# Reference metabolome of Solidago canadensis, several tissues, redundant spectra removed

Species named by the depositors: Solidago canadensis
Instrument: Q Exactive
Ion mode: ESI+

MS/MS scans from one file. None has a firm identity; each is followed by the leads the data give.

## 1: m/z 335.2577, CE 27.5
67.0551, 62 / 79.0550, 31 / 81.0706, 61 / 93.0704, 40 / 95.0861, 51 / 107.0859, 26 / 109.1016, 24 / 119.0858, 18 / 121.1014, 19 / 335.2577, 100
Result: Tentatively the lipid MG 18:3 (C21H36O4, [M+H-H2O]+).
Peak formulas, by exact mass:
335.2577 C21H35O3+ (precursor)
121.1014 C9H13+
119.0858 C9H11+
109.1016 C8H13+
107.0859 C8H11+
95.0861 C7H11+
93.0704 C7H9+
81.0706 C6H9+
79.0550 C6H7+
67.0551 C5H7+

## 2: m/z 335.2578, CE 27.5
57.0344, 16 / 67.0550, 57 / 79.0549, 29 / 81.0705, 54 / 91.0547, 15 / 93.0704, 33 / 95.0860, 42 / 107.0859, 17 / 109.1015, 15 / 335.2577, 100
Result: Tentatively the lipid MG 18:3 (C21H36O4, [M+H-H2O]+).
Peak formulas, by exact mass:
335.2577 C21H35O3+ (precursor)
109.1015 C8H13+
107.0859 C8H11+
95.0860 C7H11+
93.0704 C7H9+
91.0547 C7H7+
81.0705 C6H9+
79.0549 C6H7+
67.0550 C5H7+
57.0344 C3H5O+

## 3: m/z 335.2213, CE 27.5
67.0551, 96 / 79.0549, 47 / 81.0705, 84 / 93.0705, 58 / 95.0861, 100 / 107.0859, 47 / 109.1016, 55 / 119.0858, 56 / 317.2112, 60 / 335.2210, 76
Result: Likely formula C18H32O4 ([M+Na]+, ion C18H32NaO4+).
Peak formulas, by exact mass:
335.2210 C18H32NaO4+ (precursor)
119.0858 C9H11+
109.1016 C8H13+
107.0859 C8H11+
95.0861 C7H11+
93.0705 C7H9+
81.0705 C6H9+
79.0549 C6H7+
67.0551 C5H7+

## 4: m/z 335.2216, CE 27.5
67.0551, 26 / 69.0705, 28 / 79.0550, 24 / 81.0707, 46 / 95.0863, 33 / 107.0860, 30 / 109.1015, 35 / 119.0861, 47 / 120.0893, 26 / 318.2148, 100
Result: Likely formula C20H30O4 ([M+H]+, ion C20H31O4+).
Peak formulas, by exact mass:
119.0861 C9H11+
109.1015 C8H13+
107.0860 C8H11+
95.0863 C7H11+
81.0707 C6H9+
79.0550 C6H7+
69.0705 C5H9+
67.0551 C5H7+

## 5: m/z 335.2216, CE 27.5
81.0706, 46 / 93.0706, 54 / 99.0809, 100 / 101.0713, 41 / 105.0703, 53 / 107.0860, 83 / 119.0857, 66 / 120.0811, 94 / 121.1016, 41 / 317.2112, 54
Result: Precursor loses H2O to 317.2112. Low-mass fragments fit 121.1016 C9H13+, 120.0811 C8H10N+, 119.0857 C9H11+, 107.0860 C8H11+, 105.0703 C8H9+, 101.0713 C4H9N2O+, 99.0809 C6H11O+, 93.0706 C7H9+, 81.0706 C6H9+. Possible markers: 120.0811 (phenylalanine immonium).

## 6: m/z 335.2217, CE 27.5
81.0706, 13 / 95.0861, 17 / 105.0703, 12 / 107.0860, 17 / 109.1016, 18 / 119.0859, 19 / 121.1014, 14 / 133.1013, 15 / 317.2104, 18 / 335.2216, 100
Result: Low-mass fragments fit 133.1013 C10H13+, 121.1014 C9H13+, 119.0859 C9H11+, 109.1016 C8H13+, 107.0860 C8H11+, 105.0703 C8H9+, 95.0861 C7H11+, 81.0706 C6H9+.

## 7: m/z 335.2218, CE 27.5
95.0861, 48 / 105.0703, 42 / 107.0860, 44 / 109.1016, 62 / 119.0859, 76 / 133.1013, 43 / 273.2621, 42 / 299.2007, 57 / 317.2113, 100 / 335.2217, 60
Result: Precursor loses H2O to 317.2113, 2 H2O to 299.2007. Low-mass fragments fit 133.1013 C10H13+, 119.0859 C9H11+, 109.1016 C8H13+, 107.0860 C8H11+, 105.0703 C8H9+, 95.0861 C7H11+.

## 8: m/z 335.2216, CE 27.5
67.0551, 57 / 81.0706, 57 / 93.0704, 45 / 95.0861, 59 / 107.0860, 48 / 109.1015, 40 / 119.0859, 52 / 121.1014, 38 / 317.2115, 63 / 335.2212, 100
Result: Best ion formula, uncertain: C18H32NaO4+.
Peak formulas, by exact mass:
335.2212 C18H32NaO4+ (precursor)
121.1014 C9H13+
119.0859 C9H11+
109.1015 C8H13+
107.0860 C8H11+
95.0861 C7H11+
93.0704 C7H9+
81.0706 C6H9+
67.0551 C5H7+

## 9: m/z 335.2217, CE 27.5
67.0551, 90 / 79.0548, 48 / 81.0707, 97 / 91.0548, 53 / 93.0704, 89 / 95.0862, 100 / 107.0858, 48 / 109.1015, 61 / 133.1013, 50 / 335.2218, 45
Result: Low-mass fragments fit 133.1013 C10H13+, 109.1015 C8H13+, 107.0858 C8H11+, 95.0862 C7H11+, 93.0704 C7H9+, 91.0548 C7H7+, 81.0707 C6H9+, 79.0548 C6H7+. Possible markers: 91.0548 (benzyl or tropylium).

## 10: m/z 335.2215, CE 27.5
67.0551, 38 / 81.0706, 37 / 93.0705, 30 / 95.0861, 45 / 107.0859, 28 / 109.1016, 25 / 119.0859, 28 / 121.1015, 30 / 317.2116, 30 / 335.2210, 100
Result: Precursor loses H2O to 317.2116. Low-mass fragments fit 121.1015 C9H13+, 119.0859 C9H11+, 109.1016 C8H13+, 107.0859 C8H11+, 95.0861 C7H11+, 93.0705 C7H9+, 81.0706 C6H9+.

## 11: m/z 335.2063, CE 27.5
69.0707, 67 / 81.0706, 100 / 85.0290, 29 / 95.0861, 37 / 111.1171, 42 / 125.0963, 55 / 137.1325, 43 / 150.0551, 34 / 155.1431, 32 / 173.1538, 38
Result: Likely formula C16H30O7 ([M+H]+, ion C16H31O7+).
Peak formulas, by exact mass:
173.1538 C10H21O2+ loss of C6H10O5
155.1431 C10H19O+ loss of C6H12O6
137.1325 C10H17+ loss of C6H14O7
125.0963 C8H13O+
111.1171 C8H15+
95.0861 C7H11+
85.0290 C4H5O2+
81.0706 C6H9+
69.0707 C5H9+

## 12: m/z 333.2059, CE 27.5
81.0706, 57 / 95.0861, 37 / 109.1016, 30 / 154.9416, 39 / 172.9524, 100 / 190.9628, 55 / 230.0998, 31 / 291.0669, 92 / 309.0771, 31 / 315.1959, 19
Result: Likely formula C20H28O4 ([M+H]+, ion C20H29O4+). Much of the strong signal is not assigned to this ion.

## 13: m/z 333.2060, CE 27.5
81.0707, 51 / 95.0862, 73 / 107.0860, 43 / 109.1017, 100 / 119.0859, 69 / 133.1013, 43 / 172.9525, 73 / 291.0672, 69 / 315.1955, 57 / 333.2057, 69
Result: Likely formula C20H28O4 ([M+H]+, ion C20H29O4+).
Peak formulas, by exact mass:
333.2057 C20H29O4+ (precursor)
315.1955 C20H27O3+ loss of H2O
133.1013 C10H13+
119.0859 C9H11+
109.1017 C8H13+
107.0860 C8H11+
95.0862 C7H11+
81.0707 C6H9+

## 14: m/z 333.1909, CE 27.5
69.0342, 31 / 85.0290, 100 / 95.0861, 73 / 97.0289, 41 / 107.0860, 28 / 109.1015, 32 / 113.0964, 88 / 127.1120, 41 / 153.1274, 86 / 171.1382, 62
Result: Precursor loses C6H10O5 to 171.1382, C6H12O6 to 153.1274. Low-mass fragments fit 171.1382 C10H19O2+, 153.1274 C10H17O+, 127.1120 C8H15O+, 113.0964 C7H13O+, 109.1015 C8H13+, 107.0860 C8H11+, 97.0289 C5H5O2+, 95.0861 C7H11+, 85.0290 C4H5O2+, 69.0342 C4H5O+.

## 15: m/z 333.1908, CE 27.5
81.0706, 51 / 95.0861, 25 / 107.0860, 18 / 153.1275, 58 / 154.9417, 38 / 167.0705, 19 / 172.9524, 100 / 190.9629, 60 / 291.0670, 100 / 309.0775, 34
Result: Precursor loses C6H12O6 to 153.1275. Low-mass fragments fit 153.1275 C10H17O+, 107.0860 C8H11+, 95.0861 C7H11+, 81.0706 C6H9+.
